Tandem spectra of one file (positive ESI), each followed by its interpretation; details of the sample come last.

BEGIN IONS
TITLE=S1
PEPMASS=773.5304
195.0030 100 C3H9NaO6P+
270.2423 28
601.5338 11 C36H74O4P+
118.1256 8
773.5342 7 precursor
288.2527 7
196.0178 6
271.2385 6
580.5259 5
602.5229 4
158.0937 4
208.0881 4
154.0859 4
214.9811 4
355.0696 4
481.2224 4
580.4796 4
179.0141 4
178.9708 4
581.5482 4
294.8356 4
197.0875 4
END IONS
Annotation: Likely formula C40H79O10P ([M+Na]+, ion C40H79NaO10P+). Likely class: Glycerophospholipids. (p = 0.79). Observed at 8.0 min.

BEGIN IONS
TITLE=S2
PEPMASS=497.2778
497.2778 100 precursor
441.2178 49 C24H35NaO4P+ (C4H8 lost)
442.2168 9
237.1162 7
255.1132 6
181.0872 6
218.0373 5
207.1131 5
228.0515 5
170.9990 5
494.2642 5
179.1430 5 C12H19O+
232.0526 4
235.0563 4
192.1048 4
163.1112 4
212.2441 4
266.0975 4
401.2412 4
123.0833 4
END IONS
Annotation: [M+Na]+ of C28H43O4P; best candidate, uncertain: bis(2,4-ditert-butylphenyl) hydrogen phosphate, CC(C)(C)c1ccc(OP(=O)(O)Oc2ccc(C(C)(C)C)cc2C(C)(C)C)c(C(C)(C)C)c1. Likely class: Organic phosphoric acids and derivatives. Another ion of the same compound would help confirm this. (p = 0.52). Observed at 7.2 min.

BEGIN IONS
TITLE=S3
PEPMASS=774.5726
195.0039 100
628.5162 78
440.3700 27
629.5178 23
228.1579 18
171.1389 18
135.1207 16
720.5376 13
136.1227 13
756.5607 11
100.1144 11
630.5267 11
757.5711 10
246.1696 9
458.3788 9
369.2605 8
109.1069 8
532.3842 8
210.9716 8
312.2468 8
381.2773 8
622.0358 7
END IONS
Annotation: Tentative composition C42H80NO11+. Observed at 7.5 min.

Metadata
Mass spectrometer: maXis
Study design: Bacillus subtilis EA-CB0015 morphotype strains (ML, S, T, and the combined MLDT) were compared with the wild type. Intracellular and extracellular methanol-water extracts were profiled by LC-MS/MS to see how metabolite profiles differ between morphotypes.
Run type: blank
Dataset: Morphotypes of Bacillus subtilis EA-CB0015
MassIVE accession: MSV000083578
